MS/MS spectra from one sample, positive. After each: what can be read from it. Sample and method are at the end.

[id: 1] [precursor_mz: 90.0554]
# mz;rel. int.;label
90.0553;100;C3H8NO2+ (precursor)
72.0813;98;
72.0449;77;C3H6NO+ (loss of H2O)
58.0295;13;C2H4NO+ (loss of CH4O)
60.0451;12;C2H6NO+ (loss of CH2O)
73.0528;8;
59.0374;7;
55.0551;6;
//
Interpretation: Likely formula C3H7NO2 ([M+H]+, ion C3H8NO2+). Retention time: 11.0 min.
Possible structures for C3H7NO2 [M+H]+ (probability): 0.06 N-(hydroxymethyl)acetamide, CC(=O)NCO | 0.06 N-Hydroxymethyl-N-methylformamide, CN(C=O)CO | 0.04 methoxyacetamide, COCC(N)=O | 0.03 N-(methoxymethyl)formamide, COCNC=O | 0.81 none of these

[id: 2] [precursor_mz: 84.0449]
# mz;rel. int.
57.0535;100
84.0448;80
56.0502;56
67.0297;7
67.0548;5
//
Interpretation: Best ion formula, uncertain: C4H6NO+. This spectrum alone may not be enough to confirm it. Retention time: 11.0 min.

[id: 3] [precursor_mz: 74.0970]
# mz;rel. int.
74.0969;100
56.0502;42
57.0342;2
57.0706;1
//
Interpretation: Best ion formula, uncertain: C4H12N+. Retention time: 11.0 min.

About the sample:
Mass spectrometer: Q Exactive Plus
Preparation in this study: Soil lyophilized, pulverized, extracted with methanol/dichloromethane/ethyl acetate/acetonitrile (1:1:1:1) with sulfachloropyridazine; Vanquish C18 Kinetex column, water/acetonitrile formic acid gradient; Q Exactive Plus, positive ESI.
Sample metadata: setting: city: Oklahoma City; state: OK; method: C18 reverse phase, positive mode, Q Exactive Plus; extract: methanol/dichloromethane/ethyl acetate/acetonitrile 1:1:1:1; material: backyard soil
Dataset: Universtiy of Oklahoma USA soils 2019
